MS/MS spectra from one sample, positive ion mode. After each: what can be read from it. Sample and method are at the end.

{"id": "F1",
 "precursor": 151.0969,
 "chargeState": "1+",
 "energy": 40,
 "peaks": [[67.0547, 3], [80.9737, 2], [81.0701, 4], [89.0599, 100, "C4H9O2+"], [91.9544, 3], [93.0700, 7], [94.0404, 5], [95.0859, 5], [107.0706, 2], [107.0857, 3], [110.0354, 9], [127.9954, 5]]}
Call: Ion C6H15O4+, likely [M+H]+ of C6H14O4; structure open. A better scan would help confirm this. Retention time: 187 s.
Candidates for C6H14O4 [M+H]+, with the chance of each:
Triethylene glycol, OCCOCCOCCO (0.37)
none of these (0.63)

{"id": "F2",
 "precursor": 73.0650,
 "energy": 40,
 "peaks": [[55.0546, 8, "C4H7+"], [65.3704, 4], [67.8920, 4], [73.0650, 100, "C4H9O+ (precursor)"]]}
Call: The ion is C4H9O+. Another ion of the same compound would help confirm this. Retention time: 188 s.

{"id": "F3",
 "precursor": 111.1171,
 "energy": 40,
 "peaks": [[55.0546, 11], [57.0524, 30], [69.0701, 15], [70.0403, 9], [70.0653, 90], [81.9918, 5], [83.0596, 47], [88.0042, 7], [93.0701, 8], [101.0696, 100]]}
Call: Low-mass fragments fit 69.0701 C5H9+, 55.0546 C4H7+. Formula: undetermined. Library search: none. The spectrum may be mixed. Retention time: 188 s.

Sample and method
Acquired on: Thermo Q Exactive HF-X Orbitrap
Method: positive ion data-dependent MS/MS
Run type: pooled QC
This injection: chromatography: HILIC; SeQuant ZIC- pHILIC (150 x 2.1mm,5um); material: Blood (serum)
Data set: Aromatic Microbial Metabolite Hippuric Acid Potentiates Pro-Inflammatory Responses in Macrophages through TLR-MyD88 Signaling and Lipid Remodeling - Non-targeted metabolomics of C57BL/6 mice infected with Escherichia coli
